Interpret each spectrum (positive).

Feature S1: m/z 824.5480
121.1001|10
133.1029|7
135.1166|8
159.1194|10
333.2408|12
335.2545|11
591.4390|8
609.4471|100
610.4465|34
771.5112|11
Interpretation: Unknown. Retention time: 557 s.

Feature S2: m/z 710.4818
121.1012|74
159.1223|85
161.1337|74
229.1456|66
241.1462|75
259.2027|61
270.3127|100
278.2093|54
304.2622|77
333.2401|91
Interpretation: By mass alone: 159.1223 C6H15N4O+. Retention time: 551 s.

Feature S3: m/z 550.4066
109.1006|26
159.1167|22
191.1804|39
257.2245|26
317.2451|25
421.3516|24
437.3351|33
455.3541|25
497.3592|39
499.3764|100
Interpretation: Ion formula probably C32H56NO6+. Retention time: 560 s.

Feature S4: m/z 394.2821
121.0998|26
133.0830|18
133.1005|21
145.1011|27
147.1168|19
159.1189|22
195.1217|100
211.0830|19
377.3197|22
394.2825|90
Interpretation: Ion formula probably C27H37O2+. What was isolated is the M+1 isotope of that ion. Retention time: 557 s.

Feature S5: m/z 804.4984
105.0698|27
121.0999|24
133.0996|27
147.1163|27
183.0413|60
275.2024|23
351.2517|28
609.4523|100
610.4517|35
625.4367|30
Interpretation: By mass alone: 105.0698 C8H9+. Retention time: 565 s.

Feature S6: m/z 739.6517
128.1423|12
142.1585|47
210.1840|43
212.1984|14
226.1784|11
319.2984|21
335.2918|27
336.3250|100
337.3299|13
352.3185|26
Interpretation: By mass alone: 142.1585 C9H20N+, 128.1423 C8H18N+. Retention time: 556 s.

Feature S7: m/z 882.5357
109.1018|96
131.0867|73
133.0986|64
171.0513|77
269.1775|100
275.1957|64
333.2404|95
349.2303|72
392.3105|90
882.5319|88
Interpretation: Unassigned. Retention time: 560 s.

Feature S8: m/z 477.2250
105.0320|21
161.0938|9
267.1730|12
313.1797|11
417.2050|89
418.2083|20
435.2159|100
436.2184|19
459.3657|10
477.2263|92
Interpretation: Candidate ion formulas, none certain: C25H34KN4O3+ 0.71. The first would be C25H34N4O3 as [M+K]+. Assuming C25H34KN4O3+: fragment formulas: 267.1730 C19H23O+, 105.0320 C7H5O+. Retention time: 564 s.

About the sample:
Organism: Euphorbia lagascae
MS platform: maXis
Material: whole plant, pooled specimens
Setting: botanical garden greenhouse
Method: LC-MS/MS reverse phase C18, ESI positive, qTOF maXis II
Extract: ethyl acetate then acetonitrile
Data set: Metabolomic profiles of 43 Euphorbia species
Accession: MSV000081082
